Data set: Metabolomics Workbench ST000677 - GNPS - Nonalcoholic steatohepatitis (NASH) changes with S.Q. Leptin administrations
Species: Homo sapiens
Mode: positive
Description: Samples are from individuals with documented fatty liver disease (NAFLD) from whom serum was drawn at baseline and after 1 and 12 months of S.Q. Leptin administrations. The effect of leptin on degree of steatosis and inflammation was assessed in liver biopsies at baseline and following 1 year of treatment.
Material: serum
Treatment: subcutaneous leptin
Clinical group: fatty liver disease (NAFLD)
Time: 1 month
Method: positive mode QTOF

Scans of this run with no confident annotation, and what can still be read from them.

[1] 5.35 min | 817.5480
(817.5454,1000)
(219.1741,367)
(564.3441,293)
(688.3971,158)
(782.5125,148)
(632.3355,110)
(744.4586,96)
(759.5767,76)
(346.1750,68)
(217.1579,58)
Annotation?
C48H73N4O7+; most likely C48H69N3O7 as [M+NH4]+. No structure assigned. (p = 0.74).
Assigned peaks: 217.1579: C15H21O+; 219.1741: C15H23O+; 346.1750: C18H24N3O4+; 564.3441: C33H46N3O5+; 632.3355: C36H46N3O7+ (loss of C12H27N); 688.3971: C40H54N3O7+ (loss of C8H19N); 744.4586: C44H62N3O7+ (loss of C4H11N); 782.5125: C48H68N3O6+ (loss of H2O + NH3); 817.5454: C48H73N4O7+ precursor
Possible structures for C48H69N3O7 [M+NH4]+ (probability): CC(C)(C)c1cc(Cn2c(=O)n(Cc3cc(C(C)(C)C)c(O)c(C(C)(C)C)c3)c(=O)n(C(O)c3cc(C(C)(C)C)c(O)c(C(C)(C)C)c3)c2=O)cc(C(C)(C)C)c1O (in silico) (0.12); CC(C)(C)c1cc(Cn2c(=O)n(Cc3cc(C(C)(C)C)c(O)c(C(C)(C)C)c3)c(=O)n(Cc3cc(C(C)(C)C)c(O)c(C(C)(C)CO)c3)c2=O)cc(C(C)(C)C)c1O (in silico) (0.04); none of these (0.84)

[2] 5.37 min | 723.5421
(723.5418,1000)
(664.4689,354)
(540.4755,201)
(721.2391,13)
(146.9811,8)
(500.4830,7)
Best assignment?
A weak lead: SM 34:2;O2, C39H77N2O6P, [M+Na]+. (p = 0.55).
Assigned peaks: 664.4689: C36H68NNaO6P+ (loss of C3H9N); 723.5418: C39H77N2NaO6P+ precursor

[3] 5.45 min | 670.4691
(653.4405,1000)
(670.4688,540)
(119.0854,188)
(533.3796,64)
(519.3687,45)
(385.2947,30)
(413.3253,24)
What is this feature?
C40H64NO7+; most likely C40H60O7 as [M+NH4]+. No structure assigned. (p = 0.79).
Assigned peaks: 119.0854: C9H11+; 519.3687: C31H51O6+ (loss of C9H13NO); 533.3796: C32H53O6+ (loss of C8H11NO); 653.4405: C40H61O7+ (loss of NH3); 670.4688: C40H64NO7+ precursor
Possible structures for C40H60O7 [M+NH4]+ (probability): CCCCCCCCCCCCCCCCCC(=O)OCC(O)C1OC(c2ccc(C)cc2)OC2COC(c3ccc(C)cc3)OC21 (0.30); CCCCCCCCCCCCCCCCCC(=O)OCC(O)C1OC(c2ccc(C)c(C)c2)OC2COC(c3ccccc3)OC21 (in silico) (0.03); CCCCCCCCCCCCCCCC(=O)OCC(O)C1OC(c2ccc(CC)cc2)OC2COC(c3ccc(CC)cc3)OC21 (in silico) (0.03); none of these (0.64)

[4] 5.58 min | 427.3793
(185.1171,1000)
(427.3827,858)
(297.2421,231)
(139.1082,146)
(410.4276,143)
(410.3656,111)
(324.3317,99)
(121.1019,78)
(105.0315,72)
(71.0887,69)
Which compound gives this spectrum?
Small ions: 121.1019 C9H13+. Tentative formulas, best first: C26H51O4+ (33% of fragment height).

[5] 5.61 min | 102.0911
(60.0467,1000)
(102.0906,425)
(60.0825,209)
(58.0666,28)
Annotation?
Tentative composition C5H12NO+.

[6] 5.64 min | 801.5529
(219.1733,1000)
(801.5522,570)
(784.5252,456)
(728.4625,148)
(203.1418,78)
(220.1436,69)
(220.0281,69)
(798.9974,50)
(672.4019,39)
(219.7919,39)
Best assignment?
[M+NH4]+ of C48H69N3O6; best candidate, uncertain: Irganox 3114, CC(C)(C)c1cc(Cn2c(=O)n(Cc3cc(C(C)(C)C)c(O)c(C(C)(C)C)c3)c(=O)n(Cc3cc(C(C)(C)C)c(O)c(C(C)(C)C)c3)c2=O)cc(C(C)(C)C)c1O. (p = 0.66).
Assigned peaks: 203.1418: C14H19O+; 219.1733: C15H23O+; 220.1436: C12H18N3O+; 728.4625: C44H62N3O6+ (loss of C4H11N); 784.5252: C48H70N3O6+ (loss of NH3); 801.5522: C48H73N4O6+ precursor
Possible structures for C48H69N3O6 [M+NH4]+ (probability): Irganox 3114, CC(C)(C)c1cc(Cn2c(=O)n(Cc3cc(C(C)(C)C)c(O)c(C(C)(C)C)c3)c(=O)n(Cc3cc(C(C)(C)C)c(O)c(C(C)(C)C)c3)c2=O)cc(C(C)(C)C)c1O (0.66); none of these (0.34)

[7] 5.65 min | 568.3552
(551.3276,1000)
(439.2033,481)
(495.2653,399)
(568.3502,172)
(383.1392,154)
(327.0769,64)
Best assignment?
C34H51NO4P+; most likely C34H47O4P as [M+NH4]+. No structure assigned. (p = 0.90).
Assigned peaks: 327.0769: C18H16O4P+; 383.1392: C22H24O4P+ (loss of C12H27N); 439.2033: C26H32O4P+ (loss of C8H19N); 495.2653: C30H40O4P+ (loss of C4H11N); 551.3276: C34H48O4P+ (loss of NH3); 568.3502: C34H51NO4P+ precursor
Possible structures for C34H47O4P [M+NH4]+ (probability): bis(2,4-ditert-butylphenyl) phenyl phosphate, CC(C)(C)c1ccc(OP(=O)(Oc2ccccc2)Oc2ccc(C(C)(C)C)cc2C(C)(C)C)c(C(C)(C)C)c1 (0.22); CC(C)(C)c1ccc(OP(=O)(Oc2ccc(C(C)(C)C)cc2)Oc2ccc(C(C)(C)C)cc2C(C)(C)C)cc1 (in silico) (0.12); none of these (0.66)

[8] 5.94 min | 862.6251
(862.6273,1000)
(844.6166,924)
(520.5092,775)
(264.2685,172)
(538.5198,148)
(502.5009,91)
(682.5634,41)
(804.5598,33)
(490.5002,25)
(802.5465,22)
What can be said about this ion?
A weak lead: Hex2Cer 34:1;O2, C46H87NO13, [M+H]+. (p = 0.67).
Assigned peaks: 264.2685: C18H34N+; 520.5092: C34H66NO2+; 538.5198: C34H68NO3+; 682.5634: C40H76NO7+ (loss of C6H12O6); 844.6166: C46H86NO12+ (loss of H2O); 862.6273: C46H88NO13+ precursor

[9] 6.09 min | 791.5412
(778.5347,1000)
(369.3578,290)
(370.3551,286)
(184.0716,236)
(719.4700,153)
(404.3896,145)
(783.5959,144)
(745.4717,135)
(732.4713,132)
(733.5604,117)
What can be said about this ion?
Tentative composition C43H78NNaO8P+.

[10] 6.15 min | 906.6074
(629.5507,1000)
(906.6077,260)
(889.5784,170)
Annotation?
A weak lead: PI 38:3, C47H85O13P, [M+NH4]+. (p = 0.50).
Assigned peaks: 629.5507: C41H73O4+; 889.5784: C47H86O13P+ (loss of NH3); 906.6077: C47H89NO13P+ precursor

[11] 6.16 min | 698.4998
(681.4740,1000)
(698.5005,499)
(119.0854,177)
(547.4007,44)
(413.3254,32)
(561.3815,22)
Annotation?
Tentative composition C42H68NO7+. (p = 0.58).
Assigned peaks: 119.0854: C9H11+; 681.4740: C42H65O7+ (loss of NH3); 698.5005: C42H68NO7+ precursor
Possible structures for C42H64O7 [M+NH4]+ (probability): CCCCCCCCCCCCCCCCCC(=O)OCC(O)C1OC(c2ccc(C)c(C)c2)OC2COC(c3ccc(C)c(C)c3)OC21 (0.14); none of these (0.86)

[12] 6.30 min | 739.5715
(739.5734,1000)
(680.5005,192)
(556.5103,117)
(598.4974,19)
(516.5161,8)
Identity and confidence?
C40H81N2NaO6P+; most likely C40H81N2O6P as [M+Na]+. No structure assigned. (p = 0.88).
Assigned peaks: 516.5161: C35H66NO+; 680.5005: C37H72NNaO6P+ (loss of C3H9N); 739.5734: C40H81N2NaO6P+ precursor

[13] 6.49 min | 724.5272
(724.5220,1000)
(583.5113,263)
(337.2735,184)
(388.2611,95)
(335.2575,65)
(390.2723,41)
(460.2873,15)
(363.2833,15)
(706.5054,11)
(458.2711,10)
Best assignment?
A weak lead: PE O-36:5, C41H74NO7P, [M+H]+. (p = 0.60).
Assigned peaks: 335.2575: C21H35O3+; 337.2735: C21H37O3+; 724.5220: C41H75NO7P+ precursor

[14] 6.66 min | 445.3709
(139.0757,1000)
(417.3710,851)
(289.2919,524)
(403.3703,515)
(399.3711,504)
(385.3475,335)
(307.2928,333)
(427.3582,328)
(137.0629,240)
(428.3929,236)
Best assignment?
Mass differences fit H2O to 427.3582, C2H4O2 to 385.3475.

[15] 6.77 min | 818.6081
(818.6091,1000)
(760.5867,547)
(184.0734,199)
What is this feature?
Tentative composition C48H85NO7P+. A better scan would help confirm this.

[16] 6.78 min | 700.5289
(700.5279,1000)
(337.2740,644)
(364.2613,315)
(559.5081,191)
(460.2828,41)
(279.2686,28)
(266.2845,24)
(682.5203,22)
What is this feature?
A weak lead: PE O-34:3, C39H74NO7P, [M+H]+. (p = 0.58).
Assigned peaks: 279.2686: C19H35O+; 337.2740: C21H37O3+; 460.2828: C23H43NO6P+; 559.5081: C37H67O3+ (loss of C2H8NO4P); 700.5279: C39H75NO7P+ precursor

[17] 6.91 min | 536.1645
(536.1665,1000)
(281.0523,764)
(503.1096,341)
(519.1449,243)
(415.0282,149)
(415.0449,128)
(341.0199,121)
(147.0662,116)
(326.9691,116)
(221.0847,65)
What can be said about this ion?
Likely siloxane background ion. (p = 0.95)

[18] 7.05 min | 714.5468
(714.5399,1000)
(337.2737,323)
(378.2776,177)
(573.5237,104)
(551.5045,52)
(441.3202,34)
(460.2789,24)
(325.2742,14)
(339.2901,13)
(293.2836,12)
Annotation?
Tentative composition C40H77NO7P+.
Assigned peaks: 325.2742: C20H37O3+; 337.2737: C21H37O3+; 460.2789: C23H43NO6P+; 551.5045: C35H67O4+ (loss of C5H10NO3P); 573.5237: C38H69O3+ (loss of C2H8NO4P); 714.5399: C40H77NO7P+ precursor

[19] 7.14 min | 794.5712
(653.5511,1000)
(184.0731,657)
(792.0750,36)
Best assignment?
Tentative composition C45H81NO8P+. (p = 0.89).
Assigned peaks: 184.0731: C5H15NO4P+; 653.5511: C43H73O4+ (loss of C2H8NO4P)

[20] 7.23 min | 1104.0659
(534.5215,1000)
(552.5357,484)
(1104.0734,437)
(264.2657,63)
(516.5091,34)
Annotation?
Tentative composition C70H139N2O6+. Much of the strong signal is not assigned to this ion.

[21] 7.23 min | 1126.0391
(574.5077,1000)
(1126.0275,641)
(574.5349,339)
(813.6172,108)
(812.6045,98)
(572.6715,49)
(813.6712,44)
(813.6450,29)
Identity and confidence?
Tentative composition C70H138N2NaO6+. This ion alone may not settle the call.

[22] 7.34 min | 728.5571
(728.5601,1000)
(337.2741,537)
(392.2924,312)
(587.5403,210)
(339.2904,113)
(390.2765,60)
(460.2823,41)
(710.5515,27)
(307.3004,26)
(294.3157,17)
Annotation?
A weak lead: PE O-36:3, C41H78NO7P, [M+H]+. (p = 0.52).
Assigned peaks: 307.3004: C21H39O+; 337.2741: C21H37O3+; 339.2904: C21H39O3+; 460.2823: C23H43NO6P+; 587.5403: C39H71O3+ (loss of C2H8NO4P); 710.5515: C41H77NO6P+ (loss of H2O); 728.5601: C41H79NO7P+ precursor

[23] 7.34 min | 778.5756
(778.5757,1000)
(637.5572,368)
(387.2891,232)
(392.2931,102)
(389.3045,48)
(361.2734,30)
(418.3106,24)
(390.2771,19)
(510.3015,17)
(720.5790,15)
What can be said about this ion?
A weak lead: PE O-40:6, C45H80NO7P, [M+H]+. (p = 0.55).
Assigned peaks: 361.2734: C23H37O3+; 387.2891: C25H39O3+; 389.3045: C25H41O3+; 418.3106: C29H40NO+; 637.5572: C43H73O3+ (loss of C2H8NO4P); 778.5757: C45H81NO7P+ precursor

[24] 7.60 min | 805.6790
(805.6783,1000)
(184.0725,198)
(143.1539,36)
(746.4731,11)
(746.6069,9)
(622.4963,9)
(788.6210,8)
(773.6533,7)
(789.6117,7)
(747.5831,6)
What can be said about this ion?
Likely the lipid SM 40:0;O3 (C45H93N2O7P, [M+H]+). (p = 0.77).
Assigned peaks: 143.1539: C8H19N2+; 184.0725: C5H15NO4P+; 746.6069: C42H85NO7P+ (loss of C3H9N); 805.6783: C45H94N2O7P+ precursor

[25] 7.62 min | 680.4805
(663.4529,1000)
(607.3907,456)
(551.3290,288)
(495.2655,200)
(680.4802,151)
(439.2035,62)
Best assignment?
[M+NH4]+ of C42H63O4P, probably Tris(2,4-di-tert-butylphenyl)phosphate, CC(C)(C)c1ccc(OP(=O)(Oc2ccc(C(C)(C)C)cc2C(C)(C)C)Oc2ccc(C(C)(C)C)cc2C(C)(C)C)c(C(C)(C)C)c1. (p = 0.73).
Assigned peaks: 439.2035: C26H32O4P+; 495.2655: C30H40O4P+ (loss of C12H27N); 551.3290: C34H48O4P+ (loss of C8H19N); 607.3907: C38H56O4P+ (loss of C4H11N); 663.4529: C42H64O4P+ (loss of NH3); 680.4802: C42H67NO4P+ precursor
Possible structures for C42H63O4P [M+NH4]+ (probability): Tris(2,4-di-tert-butylphenyl)phosphate, CC(C)(C)c1ccc(OP(=O)(Oc2ccc(C(C)(C)C)cc2C(C)(C)C)Oc2ccc(C(C)(C)C)cc2C(C)(C)C)c(C(C)(C)C)c1 (0.73); tris(3,5-ditert-butylphenyl) phosphate, CC(C)(C)c1cc(OP(=O)(Oc2cc(C(C)(C)C)cc(C(C)(C)C)c2)Oc2cc(C(C)(C)C)cc(C(C)(C)C)c2)cc(C(C)(C)C)c1 (0.04); none of these (0.23)

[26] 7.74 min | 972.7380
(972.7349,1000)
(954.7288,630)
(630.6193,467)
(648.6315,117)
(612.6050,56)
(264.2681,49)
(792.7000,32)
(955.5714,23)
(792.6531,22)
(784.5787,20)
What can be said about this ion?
Composition C54H102NO13+; not identified further.

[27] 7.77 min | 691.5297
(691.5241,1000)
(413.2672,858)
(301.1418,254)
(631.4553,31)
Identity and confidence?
Tentative composition C43H72NaO5+.

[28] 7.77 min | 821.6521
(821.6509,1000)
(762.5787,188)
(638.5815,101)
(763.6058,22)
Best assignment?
Likely the lipid SM 41:2;O2 (C46H91N2O6P, [M+Na]+). (p = 0.89).
Assigned peaks: 762.5787: C43H82NNaO6P+ (loss of C3H9N); 821.6509: C46H91N2NaO6P+ precursor

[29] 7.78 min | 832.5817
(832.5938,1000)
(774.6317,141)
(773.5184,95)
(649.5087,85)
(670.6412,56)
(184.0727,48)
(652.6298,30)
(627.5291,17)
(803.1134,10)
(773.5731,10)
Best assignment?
Tentative composition C46H84NNaO8P+. A better scan would help confirm this.

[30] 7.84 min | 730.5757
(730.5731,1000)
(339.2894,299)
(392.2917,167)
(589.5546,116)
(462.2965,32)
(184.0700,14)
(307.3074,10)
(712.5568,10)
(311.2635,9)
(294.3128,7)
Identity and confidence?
A weak lead: PE O-36:2, C41H80NO7P, [M+H]+. (p = 0.55).
Assigned peaks: 339.2894: C21H39O3+; 462.2965: C23H45NO6P+; 589.5546: C39H73O3+ (loss of C2H8NO4P); 730.5731: C41H81NO7P+ precursor
